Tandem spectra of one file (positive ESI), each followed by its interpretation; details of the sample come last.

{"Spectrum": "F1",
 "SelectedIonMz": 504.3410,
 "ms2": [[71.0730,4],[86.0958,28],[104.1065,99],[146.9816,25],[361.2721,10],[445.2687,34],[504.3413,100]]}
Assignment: Tentatively the lipid LPC O-16:0 (C24H52NO6P, [M+Na]+). Estimated probability 0.59. RT 13.2 min.
Fragment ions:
- 504.3413: C24H52NNaO6P+ precursor
- 445.2687: C21H43NaO6P+
- 146.9816: C2H5NaO4P+
- 104.1065: C5H14NO+
- 86.0958: C5H12N+

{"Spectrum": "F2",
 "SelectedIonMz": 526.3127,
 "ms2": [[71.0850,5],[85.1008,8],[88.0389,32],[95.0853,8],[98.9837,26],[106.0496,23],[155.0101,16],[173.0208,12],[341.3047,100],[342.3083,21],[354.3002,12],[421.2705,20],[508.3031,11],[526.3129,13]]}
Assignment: Tentatively the lipid LPS 18:0 (C24H48NO9P, [M+H]+). Estimated probability 0.68. RT 13.5 min.
Fragment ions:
- 526.3129: C24H49NO9P+ precursor
- 508.3031: C24H47NO8P+
- 421.2705: C21H42O6P+
- 354.3002: C21H40NO3+
- 341.3047: C21H41O3+
- 173.0208: C3H10O6P+
- 155.0101: C3H8O5P+
- 106.0496: C3H8NO3+
- 98.9837: H4O4P+
- 95.0853: C7H11+
- 88.0389: C3H6NO2+
- 85.1008: C6H13+
- 71.0850: C5H11+

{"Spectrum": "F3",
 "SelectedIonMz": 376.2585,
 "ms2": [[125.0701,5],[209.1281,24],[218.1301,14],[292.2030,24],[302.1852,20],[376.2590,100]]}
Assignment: [M+H]+ of C21H33N3O3; best candidate, uncertain: CC(C)(C)C(=O)Nc1cc(NC(=O)C(C)(C)C)cc(NC(=O)C(C)(C)C)c1. Estimated probability 0.68. RT 8.9 min.
Fragment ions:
- 376.2590: C21H34N3O3+ precursor
- 302.1852: C17H24N3O2+
- 292.2030: C18H28O3+•
- 218.1301: C14H18O2+•
- 209.1281: C11H17N2O2+
- 125.0701: C6H9N2O+
Structure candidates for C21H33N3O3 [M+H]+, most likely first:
- 0.68 CC(C)(C)C(=O)Nc1cc(NC(=O)C(C)(C)C)cc(NC(=O)C(C)(C)C)c1
- 0.06 N-[3,5-bis(2-methylbutanoylamino)phenyl]-2-methylbutanamide, CCC(C)C(=O)Nc1cc(NC(=O)C(C)CC)cc(NC(=O)C(C)CC)c1
- 0.03 N-[3,5-bis(3-methylbutanoylamino)phenyl]-3-methylbutanamide, CC(C)CC(=O)Nc1cc(NC(=O)CC(C)C)cc(NC(=O)CC(C)C)c1
- 0.23 none of these

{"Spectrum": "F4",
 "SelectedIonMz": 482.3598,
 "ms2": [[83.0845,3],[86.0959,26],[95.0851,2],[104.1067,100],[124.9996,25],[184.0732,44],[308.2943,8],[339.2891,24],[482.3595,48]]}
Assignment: Likely the lipid LPC O-16:0 (C24H52NO6P, [M+H]+). Estimated probability 0.73. RT 13.6 min.
Fragment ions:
- 482.3595: C24H53NO6P+ precursor
- 339.2891: C21H39O3+
- 124.9996: C2H6O4P+
- 104.1067: C5H14NO+
- 86.0959: C5H12N+

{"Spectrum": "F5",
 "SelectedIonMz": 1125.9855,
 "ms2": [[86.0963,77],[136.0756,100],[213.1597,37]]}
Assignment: Best ion formula, uncertain: C67H134N2O8P+. RT 8.2 min.
Fragment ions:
- 213.1597: C11H21N2O2+
- 136.0756: C8H10NO+
- 86.0963: C5H12N+

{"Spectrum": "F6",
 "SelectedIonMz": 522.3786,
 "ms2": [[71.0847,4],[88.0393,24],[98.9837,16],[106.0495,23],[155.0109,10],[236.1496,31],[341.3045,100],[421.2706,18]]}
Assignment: Best ion formula, uncertain: C30H52NO6+. This scan alone may not settle the call. Estimated probability 0.65. RT 13.5 min.
Fragment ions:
- 341.3045: C21H41O3+
- 236.1496: C10H22NO5+
- 106.0495: C3H8NO3+
- 88.0393: C3H6NO2+
- 71.0847: C5H11+

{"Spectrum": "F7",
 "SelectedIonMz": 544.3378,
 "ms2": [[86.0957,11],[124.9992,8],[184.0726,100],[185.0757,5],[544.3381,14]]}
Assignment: Tentatively the lipid LPC 20:4 (C28H50NO7P, [M+H]+). Estimated probability 0.53. RT 12.2 min.
Fragment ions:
- 544.3381: C28H51NO7P+ precursor
- 124.9992: C2H6O4P+
- 86.0957: C5H12N+

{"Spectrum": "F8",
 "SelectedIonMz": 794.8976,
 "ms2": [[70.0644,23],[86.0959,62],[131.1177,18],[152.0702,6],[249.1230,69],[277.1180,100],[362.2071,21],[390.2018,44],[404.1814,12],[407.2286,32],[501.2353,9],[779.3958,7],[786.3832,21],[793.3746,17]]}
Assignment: Fragments with one fitting formula: 131.1177 C6H15N2O+, 86.0959 C5H12N+, 70.0644 C4H8N+. Possible markers: 86.0959 (leucine or isoleucine immonium), 70.0644 (proline immonium). RT 9.5 min.

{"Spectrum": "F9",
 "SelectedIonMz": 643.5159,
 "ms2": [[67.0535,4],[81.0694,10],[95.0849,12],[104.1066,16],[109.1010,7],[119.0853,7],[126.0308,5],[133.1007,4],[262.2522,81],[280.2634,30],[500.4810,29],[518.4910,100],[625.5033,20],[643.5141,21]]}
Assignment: Likely formula C36H71N2O5P ([M+H]+, ion C36H72N2O5P+). Estimated probability 0.73. RT 16.4 min.
Fragment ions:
- 643.5141: C36H72N2O5P+ precursor
- 625.5033: C36H70N2O4P+
- 518.4910: C34H64NO2+
- 500.4810: C34H62NO+
- 280.2634: C18H34NO+
- 262.2522: C18H32N+
- 126.0308: C2H9NO3P+
- 119.0853: C9H11+
- 109.1010: C8H13+
- 104.1066: C5H14NO+
- 95.0849: C7H11+
- 81.0694: C6H9+
Structure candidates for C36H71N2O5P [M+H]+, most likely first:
- 0.57 CCCCCCCCCC=CCCC=CC(O)C(COP(=O)(O)CCN)NC(=O)CCCCCCCCCCCCCCC
- 0.43 none of these

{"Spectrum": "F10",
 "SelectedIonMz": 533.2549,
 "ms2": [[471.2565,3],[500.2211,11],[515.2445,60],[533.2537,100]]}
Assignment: Likely formula C33H32N4O3 ([M+H]+, ion C33H33N4O3+). Likely class: Tetrapyrroles and derivatives. Estimated probability 0.80. RT 16.9 min.
Fragment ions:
- 533.2537: C33H33N4O3+ precursor
- 515.2445: C33H31N4O2+
- 500.2211: C32H28N4O2+•

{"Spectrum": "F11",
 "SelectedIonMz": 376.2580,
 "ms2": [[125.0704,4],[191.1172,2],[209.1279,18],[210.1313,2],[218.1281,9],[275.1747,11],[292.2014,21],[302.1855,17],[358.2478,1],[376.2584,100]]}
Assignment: [M+H]+ of C21H33N3O3; best candidate, uncertain: CC(C)(C)C(=O)Nc1cc(NC(=O)C(C)(C)C)cc(NC(=O)C(C)(C)C)c1. Likely class: Benzene and substituted derivatives. Estimated probability 0.69. RT 10.4 min.
Fragment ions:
- 376.2584: C21H34N3O3+ precursor
- 302.1855: C17H24N3O2+
- 292.2014: C16H26N3O2+
- 275.1747: C16H23N2O2+
- 218.1281: C12H16N3O+
- 209.1279: C11H17N2O2+
- 191.1172: C11H15N2O+
- 125.0704: C6H9N2O+
Structure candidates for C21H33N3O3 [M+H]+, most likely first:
- 0.69 CC(C)(C)C(=O)Nc1cc(NC(=O)C(C)(C)C)cc(NC(=O)C(C)(C)C)c1
- 0.31 none of these

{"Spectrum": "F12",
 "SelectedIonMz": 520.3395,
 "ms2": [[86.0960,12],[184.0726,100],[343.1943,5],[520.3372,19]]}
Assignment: Likely the lipid LPC 18:2 (C26H50NO7P, [M+H]+). Estimated probability 0.78. RT 12.2 min.
Fragment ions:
- 520.3372: C26H51NO7P+ precursor
- 86.0960: C5H12N+

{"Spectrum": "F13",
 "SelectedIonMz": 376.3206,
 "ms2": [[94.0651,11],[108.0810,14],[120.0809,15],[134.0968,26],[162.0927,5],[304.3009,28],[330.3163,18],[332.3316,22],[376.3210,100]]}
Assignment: Ion formula C24H42NO2+; adduct and structure open. Estimated probability 0.99. RT 15.9 min.
Fragment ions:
- 376.3210: C24H42NO2+ precursor
- 332.3316: C23H42N+
- 330.3163: C23H40N+
- 134.0968: C9H12N+
- 120.0809: C8H10N+
- 108.0810: C7H10N+
- 94.0651: C6H8N+

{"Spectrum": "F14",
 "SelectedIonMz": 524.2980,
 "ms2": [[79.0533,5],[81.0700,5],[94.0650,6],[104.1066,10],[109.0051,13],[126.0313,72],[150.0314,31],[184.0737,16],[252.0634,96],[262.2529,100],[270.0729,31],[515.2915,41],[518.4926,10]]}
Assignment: Tentatively the lipid PC 16:1;O (C24H46NO9P, [M+H]+). This spectrum alone may not be enough to confirm it. Estimated probability 0.56. RT 15.7 min.
Fragment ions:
- 270.0729: C8H17NO7P+
- 262.2529: C18H32N+
- 150.0314: C4H9NO3P+
- 126.0313: C2H9NO3P+
- 109.0051: C2H6O3P+
- 104.1066: C5H14NO+
- 94.0650: C6H8N+
- 81.0700: C6H9+
- 79.0533: C6H7+

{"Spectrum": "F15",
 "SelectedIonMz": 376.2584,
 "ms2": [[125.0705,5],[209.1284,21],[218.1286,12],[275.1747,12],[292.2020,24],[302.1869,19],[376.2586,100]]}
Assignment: [M+H]+ of C21H33N3O3; best candidate, uncertain: CC(C)(C)C(=O)Nc1cc(NC(=O)C(C)(C)C)cc(NC(=O)C(C)(C)C)c1. Likely class: Benzene and substituted derivatives. Estimated probability 0.68. RT 9.7 min.
Fragment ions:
- 376.2586: C21H34N3O3+ precursor
- 292.2020: C16H26N3O2+
- 275.1747: C16H23N2O2+
- 218.1286: C12H16N3O+
- 209.1284: C11H17N2O2+
- 125.0705: C6H9N2O+
Structure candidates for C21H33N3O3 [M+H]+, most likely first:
- 0.68 CC(C)(C)C(=O)Nc1cc(NC(=O)C(C)(C)C)cc(NC(=O)C(C)(C)C)c1
- 0.32 none of these

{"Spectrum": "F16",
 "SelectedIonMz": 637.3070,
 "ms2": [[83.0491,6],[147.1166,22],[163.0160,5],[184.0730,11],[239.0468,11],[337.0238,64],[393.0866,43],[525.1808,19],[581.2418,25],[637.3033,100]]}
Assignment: [M+H]+ of C33H50O8P2; best candidate, uncertain: CC(C)(C)c1ccc(OP2(=O)OCC3(CO2)COP(=O)(Oc2ccc(C(C)(C)C)cc2C(C)(C)C)OC3)c(C(C)(C)C)c1. Estimated probability 0.63. RT 16.6 min.
Fragment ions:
- 637.3033: C33H51O8P2+ precursor
- 581.2418: C29H43O8P2+
- 525.1808: C25H35O8P2+
- 393.0866: C15H23O8P2+
- 147.1166: C11H15+
- 83.0491: C5H7O+
Structure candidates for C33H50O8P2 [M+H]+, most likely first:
- 0.63 CC(C)(C)c1ccc(OP2(=O)OCC3(CO2)COP(=O)(Oc2ccc(C(C)(C)C)cc2C(C)(C)C)OC3)c(C(C)(C)C)c1
- 0.37 none of these

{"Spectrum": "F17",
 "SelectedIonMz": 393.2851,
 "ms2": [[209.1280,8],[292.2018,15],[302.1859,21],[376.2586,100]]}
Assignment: [M+NH4]+ of C21H33N3O3; best candidate, uncertain: CC(C)(C)C(=O)Nc1cc(NC(=O)C(C)(C)C)cc(NC(=O)C(C)(C)C)c1. Likely class: Benzene and substituted derivatives. Estimated probability 0.65. RT 10.3 min.
Fragment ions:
- 376.2586: C21H34N3O3+
- 302.1859: C19H26O3+•
- 292.2018: C16H26N3O2+
- 209.1280: C11H17N2O2+
Structure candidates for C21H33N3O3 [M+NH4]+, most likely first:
- 0.65 CC(C)(C)C(=O)Nc1cc(NC(=O)C(C)(C)C)cc(NC(=O)C(C)(C)C)c1
- 0.05 N-[3,5-bis(2-methylbutanoylamino)phenyl]-2-methylbutanamide, CCC(C)C(=O)Nc1cc(NC(=O)C(C)CC)cc(NC(=O)C(C)CC)c1
- 0.30 none of these

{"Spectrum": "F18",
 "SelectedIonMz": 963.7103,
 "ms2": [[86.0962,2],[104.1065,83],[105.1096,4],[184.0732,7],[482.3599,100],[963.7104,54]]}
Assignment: Best ion formula, uncertain: C48H105N2O12P2+. Likely class: Glycerophospholipids. Estimated probability 0.89. RT 13.1 min.
Fragment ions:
- 963.7104: C48H105N2O12P2+ precursor
- 104.1065: C5H14NO+

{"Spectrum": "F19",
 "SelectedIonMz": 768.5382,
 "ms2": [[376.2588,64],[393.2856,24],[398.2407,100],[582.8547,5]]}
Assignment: Best ion formula, uncertain: C42H70N7O6+. Another ion of the same compound would help confirm this. Estimated probability 0.64. RT 10.4 min.
Fragment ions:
- 393.2856: C21H37N4O3+
- 376.2588: C21H34N3O3+

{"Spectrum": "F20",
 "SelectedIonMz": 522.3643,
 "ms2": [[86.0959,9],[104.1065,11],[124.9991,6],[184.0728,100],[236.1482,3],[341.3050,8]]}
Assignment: Fragments with one fitting formula: 104.1065 C5H14NO+, 86.0959 C5H12N+. RT 13.8 min.

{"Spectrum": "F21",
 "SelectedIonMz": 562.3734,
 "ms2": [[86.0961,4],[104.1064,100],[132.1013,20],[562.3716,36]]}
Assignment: [M+H]+ of C32H51NO7; a weak lead is LDGCC 22:6, CCC=CCC=CCC=CCC=CCC=CCC=CCCC(=O)OCC(O)COC(OCC[N+](C)(C)C)C(=O)[O-] or something close to it. Likely class: Glycerolipids. Estimated probability 0.67. RT 13.4 min.
Fragment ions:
- 562.3716: C32H52NO7+ precursor
- 132.1013: C6H14NO2+
- 104.1064: C5H14NO+
Structure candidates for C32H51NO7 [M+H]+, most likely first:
- 0.67 LDGCC 22:6, CCC=CCC=CCC=CCC=CCC=CCC=CCCC(=O)OCC(O)COC(OCC[N+](C)(C)C)C(=O)[O-]
- 0.03 CCC=CCC=CCC=CCC=CCC=CCC=CCCC(=O)OC(CO)COC(OCC[N+](C)(C)C)C(=O)[O-] (in silico)
- 0.30 none of these

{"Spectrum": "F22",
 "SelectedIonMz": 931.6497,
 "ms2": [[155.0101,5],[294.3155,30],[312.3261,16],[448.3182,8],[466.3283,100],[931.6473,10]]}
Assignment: Best ion formula, uncertain: C46H97N2O12P2+. Estimated probability 0.80. RT 14.5 min.
Fragment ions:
- 931.6473: C46H97N2O12P2+ precursor
- 312.3261: C20H42NO+
- 294.3155: C20H40N+
- 155.0101: C3H8O5P+

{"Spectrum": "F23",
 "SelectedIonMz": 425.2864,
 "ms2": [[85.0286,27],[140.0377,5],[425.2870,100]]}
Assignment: Best ion formula, uncertain: C22H42NaO6+. Another ion of the same compound would help confirm this. Estimated probability 0.69. RT 15.9 min.
Fragment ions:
- 425.2870: C22H42NaO6+ precursor
- 85.0286: C4H5O2+

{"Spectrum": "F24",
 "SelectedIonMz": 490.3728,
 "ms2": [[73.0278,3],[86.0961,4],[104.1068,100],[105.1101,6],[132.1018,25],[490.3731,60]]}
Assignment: Likely LDGCC 16:0, CCCCCCCCCCCCCCCC(=O)OCC(O)COC(OCC[N+](C)(C)C)C(=O)[O-] or a close isomer (C26H51NO7, [M+H]+). Estimated probability 0.84. RT 13.9 min.
Fragment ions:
- 490.3731: C26H52NO7+ precursor
- 132.1018: C6H14NO2+
- 104.1068: C5H14NO+
- 86.0961: C5H12N+
Structure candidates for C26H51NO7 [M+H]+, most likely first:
- 0.84 LDGCC 16:0, CCCCCCCCCCCCCCCC(=O)OCC(O)COC(OCC[N+](C)(C)C)C(=O)[O-]
- 0.16 none of these

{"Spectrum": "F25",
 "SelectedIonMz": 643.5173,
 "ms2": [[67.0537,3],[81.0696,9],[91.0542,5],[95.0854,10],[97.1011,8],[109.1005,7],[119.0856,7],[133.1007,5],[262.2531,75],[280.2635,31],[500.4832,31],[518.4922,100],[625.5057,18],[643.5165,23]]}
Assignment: Likely formula C36H71N2O5P ([M+H]+, ion C36H72N2O5P+). Estimated probability 0.73. RT 16.9 min.
Fragment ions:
- 643.5165: C36H72N2O5P+ precursor
- 625.5057: C36H70N2O4P+
- 518.4922: C34H64NO2+
- 500.4832: C34H62NO+
- 280.2635: C18H34NO+
- 262.2531: C18H32N+
- 133.1007: C10H13+
- 119.0856: C9H11+
- 109.1005: C8H13+
- 97.1011: C7H13+
- 95.0854: C7H11+
- 91.0542: C7H7+
- 81.0696: C6H9+
Structure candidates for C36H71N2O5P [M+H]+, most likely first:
- 0.57 CCCCCCCCCC=CCCC=CC(O)C(COP(=O)(O)CCN)NC(=O)CCCCCCCCCCCCCCC
- 0.43 none of these

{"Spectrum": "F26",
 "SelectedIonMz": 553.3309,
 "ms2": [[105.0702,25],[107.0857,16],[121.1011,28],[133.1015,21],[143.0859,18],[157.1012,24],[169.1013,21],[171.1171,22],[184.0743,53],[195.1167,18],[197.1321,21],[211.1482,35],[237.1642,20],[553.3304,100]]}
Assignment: Fragments with one fitting formula: 171.1171 C13H15+, 169.1013 C13H13+, 157.1012 C12H13+, 143.0859 C11H11+, 133.1015 C10H13+, 121.1011 C9H13+, 107.0857 C8H11+, 105.0702 C8H9+. Ranked ion formulas (unconfirmed): C25H49N2O11+ 0.22. RT 15.4 min.

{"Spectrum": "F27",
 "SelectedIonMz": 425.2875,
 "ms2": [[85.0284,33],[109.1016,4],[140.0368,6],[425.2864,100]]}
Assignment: Best ion formula, uncertain: C22H42NaO6+. Another ion of the same compound would help confirm this. Estimated probability 0.53. RT 15.9 min.
Fragment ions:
- 425.2864: C22H42NaO6+ precursor
- 109.1016: C8H13+
- 85.0284: C4H5O2+

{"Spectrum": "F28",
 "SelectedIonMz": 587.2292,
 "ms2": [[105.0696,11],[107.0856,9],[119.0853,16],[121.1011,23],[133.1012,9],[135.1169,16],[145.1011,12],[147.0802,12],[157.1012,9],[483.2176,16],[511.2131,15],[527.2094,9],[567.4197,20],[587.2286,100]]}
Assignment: Best ion formula, uncertain: C25H40NaO14+. This scan alone may not settle the call. Estimated probability 0.72. RT 16.9 min.
Fragment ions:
- 587.2286: C25H40NaO14+ precursor
- 483.2176: C22H36NaO10+
- 157.1012: C12H13+
- 147.0802: C10H11O+
- 145.1011: C11H13+
- 135.1169: C10H15+
- 133.1012: C10H13+
- 121.1011: C9H13+
- 119.0853: C9H11+
- 107.0856: C8H11+
- 105.0696: C8H9+

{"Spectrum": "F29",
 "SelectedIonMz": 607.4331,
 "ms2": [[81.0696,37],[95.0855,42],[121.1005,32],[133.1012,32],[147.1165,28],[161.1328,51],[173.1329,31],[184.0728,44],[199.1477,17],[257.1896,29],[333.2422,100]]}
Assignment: Ranked ion formulas (unconfirmed): C32H64O8P+ 0.63; C39H59O5+ 0.21. The first would be C32H63O8P as [M+H]+. If C32H64O8P+: main product ions: 333.2422 C21H33O3+, 257.1896 C18H25O+, 199.1477 C15H19+, 173.1329 C13H17+, 161.1328 C12H17+, 147.1165 C11H15+, 133.1012 C10H13+, 121.1005 C9H13+, 95.0855 C7H11+, 81.0696 C6H9+. RT 16.9 min.

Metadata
Species: Orbicella faveolata
MS platform: impact II
Study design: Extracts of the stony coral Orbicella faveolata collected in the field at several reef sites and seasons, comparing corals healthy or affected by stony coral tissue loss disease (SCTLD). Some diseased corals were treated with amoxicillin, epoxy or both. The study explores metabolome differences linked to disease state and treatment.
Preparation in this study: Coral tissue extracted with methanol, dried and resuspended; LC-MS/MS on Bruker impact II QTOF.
Treatment: amoxicillin
Setting: ECA
Material: coral tissue extract
Health: healthy (SCTLD absent)
Time: Fall
Dataset: Orbicella faveolata Coral Study (NSU Summer and Fall samples)
